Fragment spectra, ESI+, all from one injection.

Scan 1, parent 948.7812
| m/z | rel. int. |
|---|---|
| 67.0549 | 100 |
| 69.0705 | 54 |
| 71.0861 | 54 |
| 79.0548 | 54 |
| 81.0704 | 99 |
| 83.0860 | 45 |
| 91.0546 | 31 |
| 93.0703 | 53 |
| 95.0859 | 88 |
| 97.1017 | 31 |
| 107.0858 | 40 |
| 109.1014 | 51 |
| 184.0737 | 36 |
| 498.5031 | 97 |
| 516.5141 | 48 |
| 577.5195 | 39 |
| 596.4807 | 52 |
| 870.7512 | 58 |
Fragments with one fitting formula: 109.1014 C8H13+, 107.0858 C8H11+, 97.1017 C7H13+, 95.0859 C7H11+, 93.0703 C7H9+, 91.0546 C7H7+, 83.0860 C6H11+, 81.0704 C6H9+, 79.0548 C6H7+, 71.0861 C5H11+, 69.0705 C5H9+, 67.0549 C5H7+. No formula scored well. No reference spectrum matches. RT 3.5 min.

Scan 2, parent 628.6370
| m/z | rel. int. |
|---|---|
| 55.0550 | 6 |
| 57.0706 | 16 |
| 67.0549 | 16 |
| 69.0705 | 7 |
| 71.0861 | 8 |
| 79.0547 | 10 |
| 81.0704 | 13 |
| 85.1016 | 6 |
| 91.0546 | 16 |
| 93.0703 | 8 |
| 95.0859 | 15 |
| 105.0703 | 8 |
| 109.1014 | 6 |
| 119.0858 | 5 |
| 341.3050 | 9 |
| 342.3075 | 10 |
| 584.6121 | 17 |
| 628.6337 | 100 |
Formula candidates: C43H82NO+ 0.74. If C43H82NO+: peaks explained: 584.6121 C41H78N+, 119.0858 C9H11+, 109.1014 C8H13+, 105.0703 C8H9+, 95.0859 C7H11+, 93.0703 C7H9+, 91.0546 C7H7+, 85.1016 C6H13+, 81.0704 C6H9+, 79.0547 C6H7+, 71.0861 C5H11+, 69.0705 C5H9+, 67.0549 C5H7+, 57.0706 C4H9+, 55.0550 C4H7+. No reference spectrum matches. RT 3.5 min.

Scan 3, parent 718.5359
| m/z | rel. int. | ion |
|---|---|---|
| 55.0550 | 12 | C4H7+ |
| 57.0706 | 24 | C4H9+ |
| 67.0549 | 18 | C5H7+ |
| 69.0705 | 19 | C5H9+ |
| 71.0861 | 13 | C5H11+ |
| 79.0548 | 5 | C6H7+ |
| 81.0704 | 21 | C6H9+ |
| 83.0860 | 14 | C6H11+ |
| 85.1017 | 9 | C6H13+ |
| 93.0703 | 6 | C7H9+ |
| 95.0859 | 24 | C7H11+ |
| 97.1016 | 8 | C7H13+ |
| 109.1015 | 10 | C8H13+ |
| 121.1014 | 6 | C9H13+ |
| 184.0734 | 10 | C5H15NO4P+ |
| 282.2787 | 10 | C18H36NO+ |
| 339.2891 | 5 | C21H39O3+ |
| 577.5180 | 100 |  |
The ion is C39H77NO8P+. Likely class: Glycerophospholipids. RT 3.5 min.

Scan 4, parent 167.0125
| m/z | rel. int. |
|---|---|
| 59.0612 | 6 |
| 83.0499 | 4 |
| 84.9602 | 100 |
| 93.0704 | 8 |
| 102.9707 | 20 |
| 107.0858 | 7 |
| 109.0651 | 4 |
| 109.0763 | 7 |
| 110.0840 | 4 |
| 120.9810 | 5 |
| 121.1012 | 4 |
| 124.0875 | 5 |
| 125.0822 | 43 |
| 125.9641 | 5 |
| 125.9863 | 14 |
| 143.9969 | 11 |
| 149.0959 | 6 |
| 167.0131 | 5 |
Reads as inorganic or metal-containing ion. RT 3.5 min.

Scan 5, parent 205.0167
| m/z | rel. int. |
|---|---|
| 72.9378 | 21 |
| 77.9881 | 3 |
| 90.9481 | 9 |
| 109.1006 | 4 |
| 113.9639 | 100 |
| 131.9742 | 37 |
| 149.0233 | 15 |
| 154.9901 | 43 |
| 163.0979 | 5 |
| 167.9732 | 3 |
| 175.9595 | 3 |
Reads as inorganic or metal-containing ion. RT 3.6 min.

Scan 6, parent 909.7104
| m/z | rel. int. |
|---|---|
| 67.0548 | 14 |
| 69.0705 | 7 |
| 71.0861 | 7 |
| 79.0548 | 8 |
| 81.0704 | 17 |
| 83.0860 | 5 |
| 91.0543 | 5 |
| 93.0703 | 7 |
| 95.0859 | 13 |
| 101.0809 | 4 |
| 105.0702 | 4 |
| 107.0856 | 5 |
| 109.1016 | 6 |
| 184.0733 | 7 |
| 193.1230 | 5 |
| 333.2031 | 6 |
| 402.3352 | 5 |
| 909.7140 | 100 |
Fragments with one fitting formula: 109.1016 C8H13+, 107.0856 C8H11+, 105.0702 C8H9+, 95.0859 C7H11+, 93.0703 C7H9+, 91.0543 C7H7+, 83.0860 C6H11+, 81.0704 C6H9+, 79.0548 C6H7+, 71.0861 C5H11+, 69.0705 C5H9+, 67.0548 C5H7+. No formula scored well. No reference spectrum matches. RT 3.6 min.

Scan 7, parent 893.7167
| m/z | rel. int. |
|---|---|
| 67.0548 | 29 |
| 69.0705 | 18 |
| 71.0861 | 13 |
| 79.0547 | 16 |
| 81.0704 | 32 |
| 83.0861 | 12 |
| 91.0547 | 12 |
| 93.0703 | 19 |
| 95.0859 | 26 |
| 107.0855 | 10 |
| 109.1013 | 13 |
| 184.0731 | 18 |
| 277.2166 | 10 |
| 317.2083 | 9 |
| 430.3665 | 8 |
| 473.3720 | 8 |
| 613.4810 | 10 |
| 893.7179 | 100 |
Fragments with one fitting formula: 109.1013 C8H13+, 107.0855 C8H11+, 95.0859 C7H11+, 93.0703 C7H9+, 91.0547 C7H7+, 83.0861 C6H11+, 81.0704 C6H9+, 79.0547 C6H7+, 71.0861 C5H11+, 69.0705 C5H9+, 67.0548 C5H7+. No formula scored well. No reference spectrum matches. RT 3.6 min.

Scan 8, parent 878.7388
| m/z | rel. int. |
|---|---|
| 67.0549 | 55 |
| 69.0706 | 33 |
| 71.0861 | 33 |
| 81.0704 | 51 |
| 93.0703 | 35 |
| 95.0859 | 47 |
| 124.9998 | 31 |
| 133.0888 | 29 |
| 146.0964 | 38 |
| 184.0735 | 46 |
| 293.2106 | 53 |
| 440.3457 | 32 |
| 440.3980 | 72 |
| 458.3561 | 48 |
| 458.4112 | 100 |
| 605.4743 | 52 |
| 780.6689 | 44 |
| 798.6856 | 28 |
Fragments with one fitting formula: 146.0964 C10H12N+, 95.0859 C7H11+, 93.0703 C7H9+, 81.0704 C6H9+, 71.0861 C5H11+, 69.0706 C5H9+, 67.0549 C5H7+. No formula scored well. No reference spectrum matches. RT 3.6 min.

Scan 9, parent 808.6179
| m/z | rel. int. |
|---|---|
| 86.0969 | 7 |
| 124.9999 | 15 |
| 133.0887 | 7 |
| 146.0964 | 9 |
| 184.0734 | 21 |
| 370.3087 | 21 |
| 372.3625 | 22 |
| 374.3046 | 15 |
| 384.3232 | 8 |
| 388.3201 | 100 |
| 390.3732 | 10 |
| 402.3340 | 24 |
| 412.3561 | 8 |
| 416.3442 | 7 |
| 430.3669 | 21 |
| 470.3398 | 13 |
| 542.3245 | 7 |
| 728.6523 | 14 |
Fragments with one fitting formula: 146.0964 C10H12N+, 86.0969 C5H12N+. No formula scored well. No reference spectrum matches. RT 3.7 min.

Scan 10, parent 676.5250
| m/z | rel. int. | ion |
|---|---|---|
| 55.0550 | 15 | C4H7+ |
| 57.0342 | 13 | C3H5O+ |
| 57.0706 | 38 | C4H9+ |
| 67.0549 | 8 | C5H7+ |
| 69.0705 | 21 | C5H9+ |
| 70.0559 | 4 |  |
| 71.0862 | 30 | C5H11+ |
| 81.0704 | 10 | C6H9+ |
| 83.0861 | 16 | C6H11+ |
| 85.1017 | 19 | C6H13+ |
| 86.0971 | 4 |  |
| 95.0860 | 7 | C7H11+ |
| 97.1016 | 11 | C7H13+ |
| 109.1018 | 4 | C8H13+ |
| 184.0737 | 11 | C5H15NO4P+ |
| 280.2638 | 4 |  |
| 292.2979 | 5 |  |
| 535.5099 | 100 | C35H67O3+ |
Best ion formula, uncertain: C37H75NO7P+. RT 3.7 min.

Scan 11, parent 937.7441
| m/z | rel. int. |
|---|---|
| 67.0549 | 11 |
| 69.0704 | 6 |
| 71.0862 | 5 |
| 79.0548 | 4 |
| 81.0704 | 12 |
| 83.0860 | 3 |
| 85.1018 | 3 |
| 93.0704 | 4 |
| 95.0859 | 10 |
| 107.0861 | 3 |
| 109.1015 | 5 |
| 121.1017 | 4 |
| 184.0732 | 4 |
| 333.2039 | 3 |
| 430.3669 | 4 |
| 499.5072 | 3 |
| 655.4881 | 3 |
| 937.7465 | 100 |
Fragments with one fitting formula: 121.1017 C9H13+, 109.1015 C8H13+, 107.0861 C8H11+, 95.0859 C7H11+, 93.0704 C7H9+, 85.1018 C6H13+, 83.0860 C6H11+, 81.0704 C6H9+, 79.0548 C6H7+, 71.0862 C5H11+, 69.0704 C5H9+, 67.0549 C5H7+. No formula scored well. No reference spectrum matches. RT 3.7 min.

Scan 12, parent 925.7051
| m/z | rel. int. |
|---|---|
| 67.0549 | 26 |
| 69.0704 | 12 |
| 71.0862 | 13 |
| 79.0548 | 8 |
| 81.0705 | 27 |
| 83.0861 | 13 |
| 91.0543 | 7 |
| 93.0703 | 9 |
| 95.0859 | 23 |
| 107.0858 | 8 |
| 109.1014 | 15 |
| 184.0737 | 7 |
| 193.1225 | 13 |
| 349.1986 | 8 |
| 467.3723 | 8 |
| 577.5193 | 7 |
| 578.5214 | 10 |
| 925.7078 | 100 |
Fragments with one fitting formula: 109.1014 C8H13+, 107.0858 C8H11+, 95.0859 C7H11+, 93.0703 C7H9+, 91.0543 C7H7+, 83.0861 C6H11+, 81.0705 C6H9+, 79.0548 C6H7+, 71.0862 C5H11+, 69.0704 C5H9+, 67.0549 C5H7+. No formula scored well. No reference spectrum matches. RT 3.7 min.

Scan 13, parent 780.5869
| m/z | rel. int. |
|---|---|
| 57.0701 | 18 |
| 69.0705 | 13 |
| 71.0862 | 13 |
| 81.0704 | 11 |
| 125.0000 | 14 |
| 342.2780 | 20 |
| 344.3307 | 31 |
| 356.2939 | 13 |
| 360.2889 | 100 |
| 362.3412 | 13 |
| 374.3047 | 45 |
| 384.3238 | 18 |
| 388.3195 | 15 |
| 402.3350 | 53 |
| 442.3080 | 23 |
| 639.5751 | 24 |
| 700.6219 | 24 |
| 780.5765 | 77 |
Best ion formula, uncertain: C45H83NO7P+. A better scan would help confirm this. RT 3.7 min.

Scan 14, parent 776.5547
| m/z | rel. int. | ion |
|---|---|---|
| 55.0550 | 20 | C4H7+ |
| 57.0706 | 17 | C4H9+ |
| 60.0815 | 6 | C3H10N+ |
| 67.0549 | 13 | C5H7+ |
| 69.0706 | 29 | C5H9+ |
| 71.0862 | 10 | C5H11+ |
| 81.0705 | 12 | C6H9+ |
| 83.0861 | 22 | C6H11+ |
| 85.1017 | 6 | C6H13+ |
| 86.0969 | 29 | C5H12N+ |
| 95.0860 | 10 | C7H11+ |
| 97.1016 | 17 | C7H13+ |
| 109.1015 | 6 | C8H13+ |
| 125.0000 | 20 | C2H6O4P+ |
| 184.0735 | 100 | C5H15NO4P+ |
| 316.2999 | 11 | C22H38N+ |
| 414.2771 | 6 | C22H41NO4P+ |
| 635.5385 | 38 |  |
Best ion formula, uncertain: C45H79NO7P+. Likely class: Glycerophospholipids. A better scan would help confirm this. RT 3.7 min.

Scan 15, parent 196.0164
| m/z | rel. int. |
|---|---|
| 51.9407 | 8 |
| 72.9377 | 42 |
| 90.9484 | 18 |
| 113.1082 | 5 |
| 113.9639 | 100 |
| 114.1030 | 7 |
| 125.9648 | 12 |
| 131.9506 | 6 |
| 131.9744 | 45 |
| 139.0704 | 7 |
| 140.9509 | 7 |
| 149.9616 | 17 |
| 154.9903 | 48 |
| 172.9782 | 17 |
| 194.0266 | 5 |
Reads as inorganic or metal-containing ion. RT 3.7 min.

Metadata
Acquired on: Q Exactive Plus
Run type: blank
Method: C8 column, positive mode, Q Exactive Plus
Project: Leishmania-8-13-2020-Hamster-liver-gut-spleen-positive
